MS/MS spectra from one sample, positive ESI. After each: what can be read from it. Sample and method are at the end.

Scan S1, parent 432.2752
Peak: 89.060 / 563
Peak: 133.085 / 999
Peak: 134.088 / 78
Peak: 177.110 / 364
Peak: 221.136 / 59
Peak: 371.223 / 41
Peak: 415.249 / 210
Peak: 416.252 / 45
Mass differences fit NH3 to 415.249. Small ions: 89.060 C4H9O2+. Commonly read as 89.060 (polyethylene glycol unit), though other structures fit. Observed at 3.5 min.

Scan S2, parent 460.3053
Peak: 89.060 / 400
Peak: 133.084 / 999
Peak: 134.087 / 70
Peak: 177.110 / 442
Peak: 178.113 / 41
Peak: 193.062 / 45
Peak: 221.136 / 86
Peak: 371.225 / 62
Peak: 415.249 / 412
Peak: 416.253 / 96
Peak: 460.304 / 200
Mass differences fit C2H7N to 415.249. Small ions: 89.060 C4H9O2+. Commonly read as 89.060 (polyethylene glycol unit), though other structures fit. Observed at 3.5 min.

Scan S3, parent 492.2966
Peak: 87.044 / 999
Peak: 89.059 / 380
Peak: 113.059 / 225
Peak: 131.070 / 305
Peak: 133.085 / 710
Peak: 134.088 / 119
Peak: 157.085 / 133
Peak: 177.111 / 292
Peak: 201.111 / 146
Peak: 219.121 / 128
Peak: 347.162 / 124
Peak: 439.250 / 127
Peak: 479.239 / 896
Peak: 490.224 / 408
Small ions: 89.059 C4H9O2+, 87.044 C4H7O2+. Commonly read as 89.059 (polyethylene glycol unit), though other structures fit. Observed at 3.5 min.

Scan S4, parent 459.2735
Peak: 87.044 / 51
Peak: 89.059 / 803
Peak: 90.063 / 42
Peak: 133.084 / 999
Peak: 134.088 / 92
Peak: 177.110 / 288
Small ions: 89.059 C4H9O2+, 87.044 C4H7O2+. Commonly read as 89.059 (polyethylene glycol unit), though other structures fit. Observed at 3.6 min.

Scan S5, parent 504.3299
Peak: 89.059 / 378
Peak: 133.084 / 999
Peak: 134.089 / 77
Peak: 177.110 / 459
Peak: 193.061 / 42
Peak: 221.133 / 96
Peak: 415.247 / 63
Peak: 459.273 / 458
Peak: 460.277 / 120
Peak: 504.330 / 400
Formula candidates: C24H46N3O8+ (score 0.14, explains 88%). Mass differences fit C2H7N to 459.273. Small ions: 89.059 C4H9O2+. Commonly read as 89.059 (polyethylene glycol unit), though other structures fit. Observed at 3.6 min.

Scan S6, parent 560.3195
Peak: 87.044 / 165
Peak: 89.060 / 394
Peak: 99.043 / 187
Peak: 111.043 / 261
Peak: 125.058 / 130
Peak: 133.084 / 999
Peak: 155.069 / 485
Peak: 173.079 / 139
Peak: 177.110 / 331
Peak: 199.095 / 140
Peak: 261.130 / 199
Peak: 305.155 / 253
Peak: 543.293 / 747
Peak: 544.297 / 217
Formula candidates: C26H46N3O10+ (score 0.27, explains 100%). Mass differences fit NH3 to 543.293. Small ions: 89.060 C4H9O2+, 87.044 C4H7O2+. Commonly read as 89.060 (polyethylene glycol unit), though other structures fit. Observed at 3.7 min.

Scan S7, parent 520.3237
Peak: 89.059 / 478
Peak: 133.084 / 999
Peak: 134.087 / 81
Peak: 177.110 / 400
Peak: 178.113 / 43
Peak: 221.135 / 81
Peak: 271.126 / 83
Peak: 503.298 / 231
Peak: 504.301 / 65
Mass differences fit NH3 to 503.298. Small ions: 89.059 C4H9O2+. Commonly read as 89.059 (polyethylene glycol unit), though other structures fit. Observed at 3.7 min.

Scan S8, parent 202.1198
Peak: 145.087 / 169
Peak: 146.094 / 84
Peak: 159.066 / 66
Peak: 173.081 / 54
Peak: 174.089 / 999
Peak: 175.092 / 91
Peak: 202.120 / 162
Formula candidates: C8H16N3O3+ (score 0.44, explains 90%). Mass differences fit C2H4 to 174.089. Observed at 3.7 min.

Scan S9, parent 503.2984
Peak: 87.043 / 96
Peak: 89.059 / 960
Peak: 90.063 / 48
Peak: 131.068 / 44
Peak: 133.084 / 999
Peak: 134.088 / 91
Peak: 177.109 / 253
Small ions: 89.059 C4H9O2+, 87.043 C4H7O2+. Commonly read as 89.059 (polyethylene glycol unit), though other structures fit. Observed at 3.7 min.

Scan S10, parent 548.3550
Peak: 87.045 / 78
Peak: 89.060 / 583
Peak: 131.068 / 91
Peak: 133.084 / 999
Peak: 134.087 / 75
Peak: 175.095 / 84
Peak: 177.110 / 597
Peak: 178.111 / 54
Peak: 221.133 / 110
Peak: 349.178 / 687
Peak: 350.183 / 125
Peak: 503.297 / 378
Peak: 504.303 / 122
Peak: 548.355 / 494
Mass differences fit C2H7N to 503.297. Small ions: 89.060 C4H9O2+, 87.045 C4H7O2+. Commonly read as 89.060 (polyethylene glycol unit), though other structures fit. Observed at 3.8 min.

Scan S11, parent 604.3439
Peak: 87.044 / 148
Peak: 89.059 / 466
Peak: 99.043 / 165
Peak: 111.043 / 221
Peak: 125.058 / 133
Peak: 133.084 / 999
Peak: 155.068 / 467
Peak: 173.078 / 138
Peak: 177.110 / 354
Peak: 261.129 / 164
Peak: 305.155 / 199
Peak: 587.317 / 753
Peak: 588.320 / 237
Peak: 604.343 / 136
Mass differences fit NH3 to 587.317. Small ions: 89.059 C4H9O2+, 87.044 C4H7O2+. Commonly read as 89.059 (polyethylene glycol unit), though other structures fit. Observed at 3.8 min.

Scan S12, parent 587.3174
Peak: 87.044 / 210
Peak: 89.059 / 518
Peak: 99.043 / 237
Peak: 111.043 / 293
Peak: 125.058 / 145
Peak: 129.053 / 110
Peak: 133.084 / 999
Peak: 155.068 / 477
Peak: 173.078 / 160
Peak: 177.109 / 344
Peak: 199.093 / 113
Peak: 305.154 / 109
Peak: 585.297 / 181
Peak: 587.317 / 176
Small ions: 89.059 C4H9O2+, 87.044 C4H7O2+. Commonly read as 89.059 (polyethylene glycol unit), though other structures fit. Observed at 3.8 min.

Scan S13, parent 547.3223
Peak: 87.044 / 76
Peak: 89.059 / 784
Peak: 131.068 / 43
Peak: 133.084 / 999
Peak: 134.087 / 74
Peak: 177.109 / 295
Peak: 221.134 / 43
Small ions: 89.059 C4H9O2+, 87.044 C4H7O2+. Commonly read as 89.059 (polyethylene glycol unit), though other structures fit. Observed at 3.8 min.

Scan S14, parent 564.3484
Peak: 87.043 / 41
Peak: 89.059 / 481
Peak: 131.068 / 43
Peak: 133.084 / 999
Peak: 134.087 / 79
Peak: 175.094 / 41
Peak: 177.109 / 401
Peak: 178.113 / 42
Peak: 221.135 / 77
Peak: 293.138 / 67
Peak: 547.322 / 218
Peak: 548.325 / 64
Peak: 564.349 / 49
Mass differences fit NH3 to 547.322. Small ions: 89.059 C4H9O2+. Commonly read as 89.059 (polyethylene glycol unit), though other structures fit. Observed at 3.8 min.

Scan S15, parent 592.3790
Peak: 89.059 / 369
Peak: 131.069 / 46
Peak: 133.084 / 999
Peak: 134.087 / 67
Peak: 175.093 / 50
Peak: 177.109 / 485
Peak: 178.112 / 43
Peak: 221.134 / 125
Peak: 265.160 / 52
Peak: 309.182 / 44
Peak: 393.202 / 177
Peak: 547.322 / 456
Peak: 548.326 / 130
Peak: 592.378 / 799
Mass differences fit C2H7N to 547.322. Small ions: 89.059 C4H9O2+. Commonly read as 89.059 (polyethylene glycol unit), though other structures fit. Observed at 3.8 min.

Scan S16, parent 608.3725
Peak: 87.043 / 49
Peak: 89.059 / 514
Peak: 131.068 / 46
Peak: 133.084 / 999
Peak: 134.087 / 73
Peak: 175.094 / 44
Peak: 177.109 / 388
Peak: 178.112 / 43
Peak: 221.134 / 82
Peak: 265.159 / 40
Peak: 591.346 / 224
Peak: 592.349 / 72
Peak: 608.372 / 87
Mass differences fit NH3 to 591.346. Small ions: 89.059 C4H9O2+. Commonly read as 89.059 (polyethylene glycol unit), though other structures fit. Observed at 3.9 min.

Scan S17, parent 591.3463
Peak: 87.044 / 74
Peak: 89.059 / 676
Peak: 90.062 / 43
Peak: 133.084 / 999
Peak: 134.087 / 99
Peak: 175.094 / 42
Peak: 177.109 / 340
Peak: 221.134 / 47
Small ions: 89.059 C4H9O2+, 87.044 C4H7O2+. Commonly read as 89.059 (polyethylene glycol unit), though other structures fit. Observed at 3.9 min.

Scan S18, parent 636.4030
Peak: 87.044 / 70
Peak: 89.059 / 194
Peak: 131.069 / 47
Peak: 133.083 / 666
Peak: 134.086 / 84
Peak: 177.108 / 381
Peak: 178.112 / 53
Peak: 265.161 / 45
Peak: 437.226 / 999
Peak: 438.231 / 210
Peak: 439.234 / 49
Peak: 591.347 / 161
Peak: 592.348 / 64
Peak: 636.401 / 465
Mass differences fit C2H7N to 591.347. Small ions: 89.059 C4H9O2+, 87.044 C4H7O2+. Commonly read as 89.059 (polyethylene glycol unit), though other structures fit. Observed at 3.9 min.

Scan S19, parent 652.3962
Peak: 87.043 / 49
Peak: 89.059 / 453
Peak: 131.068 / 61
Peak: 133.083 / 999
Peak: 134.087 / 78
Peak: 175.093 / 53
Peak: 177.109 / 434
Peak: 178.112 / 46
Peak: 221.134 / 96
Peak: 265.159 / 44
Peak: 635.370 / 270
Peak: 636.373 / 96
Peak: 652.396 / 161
Mass differences fit NH3 to 635.370. Small ions: 89.059 C4H9O2+. Commonly read as 89.059 (polyethylene glycol unit), though other structures fit. Observed at 4.0 min.

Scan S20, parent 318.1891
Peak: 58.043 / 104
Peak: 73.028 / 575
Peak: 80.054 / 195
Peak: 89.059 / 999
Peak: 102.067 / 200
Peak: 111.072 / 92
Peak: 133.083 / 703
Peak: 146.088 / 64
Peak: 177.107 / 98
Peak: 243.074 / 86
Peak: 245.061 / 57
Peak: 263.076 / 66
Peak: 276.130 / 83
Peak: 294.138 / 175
Small ions: 89.059 C4H9O2+, 73.028 C3H5O2+. Commonly read as 89.059 (polyethylene glycol unit), though other structures fit. Observed at 4.0 min.

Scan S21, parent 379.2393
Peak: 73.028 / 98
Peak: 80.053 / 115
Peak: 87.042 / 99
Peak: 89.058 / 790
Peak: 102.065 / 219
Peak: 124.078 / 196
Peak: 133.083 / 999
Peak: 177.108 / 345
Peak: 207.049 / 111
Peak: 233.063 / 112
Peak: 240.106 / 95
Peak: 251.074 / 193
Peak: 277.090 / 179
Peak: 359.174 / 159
Small ions: 102.065 C3H8N3O+, 73.028 C3H5O2+. Observed at 4.1 min.

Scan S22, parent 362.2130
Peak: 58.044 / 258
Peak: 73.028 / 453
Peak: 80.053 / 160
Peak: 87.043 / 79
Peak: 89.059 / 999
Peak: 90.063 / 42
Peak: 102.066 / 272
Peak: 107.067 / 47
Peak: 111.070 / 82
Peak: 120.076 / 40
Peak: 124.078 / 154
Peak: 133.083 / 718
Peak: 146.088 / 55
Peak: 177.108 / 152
Small ions: 89.059 C4H9O2+, 73.028 C3H5O2+. Commonly read as 89.059 (polyethylene glycol unit), though other structures fit. Observed at 4.1 min.

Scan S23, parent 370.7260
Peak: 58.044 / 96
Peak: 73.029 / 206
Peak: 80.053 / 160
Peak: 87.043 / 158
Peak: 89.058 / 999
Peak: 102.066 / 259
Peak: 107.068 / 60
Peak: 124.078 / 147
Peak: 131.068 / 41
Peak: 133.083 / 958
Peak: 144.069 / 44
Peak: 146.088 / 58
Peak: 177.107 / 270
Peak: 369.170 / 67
Small ions: 87.043 C4H7O2+, 73.029 C3H5O2+. Observed at 4.1 min.

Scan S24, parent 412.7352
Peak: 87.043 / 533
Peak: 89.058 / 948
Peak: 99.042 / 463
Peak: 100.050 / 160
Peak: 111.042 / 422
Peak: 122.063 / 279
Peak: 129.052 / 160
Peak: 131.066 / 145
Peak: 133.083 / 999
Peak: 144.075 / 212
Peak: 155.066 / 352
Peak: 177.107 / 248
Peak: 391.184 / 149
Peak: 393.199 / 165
Small ions: 100.050 C3H6N3O+, 89.058 C4H9O2+, 87.043 C4H7O2+. Commonly read as 89.058 (polyethylene glycol unit), though other structures fit. Observed at 4.2 min.

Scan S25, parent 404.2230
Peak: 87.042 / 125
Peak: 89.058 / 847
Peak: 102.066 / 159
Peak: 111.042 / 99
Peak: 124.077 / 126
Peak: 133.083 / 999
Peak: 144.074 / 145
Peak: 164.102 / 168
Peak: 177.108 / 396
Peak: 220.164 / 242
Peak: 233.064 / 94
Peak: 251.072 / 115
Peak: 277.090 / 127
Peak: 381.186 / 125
Small ions: 124.077 C7H10NO+. Observed at 4.2 min.

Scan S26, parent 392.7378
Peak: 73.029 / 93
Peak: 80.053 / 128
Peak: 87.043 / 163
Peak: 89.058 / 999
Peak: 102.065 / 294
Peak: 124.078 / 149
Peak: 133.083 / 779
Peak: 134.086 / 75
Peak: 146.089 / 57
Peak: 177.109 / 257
Small ions: 124.078 C7H10NO+, 102.065 C3H8N3O+, 87.043 C4H7O2+, 73.029 C3H5O2+. Observed at 4.2 min.

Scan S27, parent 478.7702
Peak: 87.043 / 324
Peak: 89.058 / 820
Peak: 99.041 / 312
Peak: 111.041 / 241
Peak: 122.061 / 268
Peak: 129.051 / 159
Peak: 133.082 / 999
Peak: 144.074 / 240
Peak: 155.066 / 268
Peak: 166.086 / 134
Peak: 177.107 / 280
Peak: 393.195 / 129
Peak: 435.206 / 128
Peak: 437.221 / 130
Not annotated. Observed at 4.3 min.

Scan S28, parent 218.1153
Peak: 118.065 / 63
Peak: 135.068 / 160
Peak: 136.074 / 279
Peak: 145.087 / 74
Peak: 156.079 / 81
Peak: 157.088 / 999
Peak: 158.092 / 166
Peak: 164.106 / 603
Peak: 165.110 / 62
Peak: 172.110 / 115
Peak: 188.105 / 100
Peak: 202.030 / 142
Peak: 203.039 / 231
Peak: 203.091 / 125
Formula candidates: C8H16N3O4+ (score 0.48, explains 74%). Mass differences fit CH2O2 to 172.110. Observed at 4.8 min.

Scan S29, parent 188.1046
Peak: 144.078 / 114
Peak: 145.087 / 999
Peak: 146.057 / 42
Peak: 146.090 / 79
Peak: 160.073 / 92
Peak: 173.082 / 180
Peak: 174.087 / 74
Formula candidates: C7H14N3O3+ (score 0.13, explains 85%). Observed at 4.9 min.

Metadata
Source given for the study: food metagenome
Instrument: maXis
Study design: Untargeted LC-MS/MS metabolomics of non-fermented liquid foods and beverages such as sauces, juices, milks and sodas, from the Global FoodOmics project. Samples are ethanol extracts of diverse food items, with blanks and a standard mix as controls.
Run details: extract: ethanol; method: C18 RP-UHPLC, positive mode, maXis Impact
Data set: GFOP - Food - Plate8 normalLQ
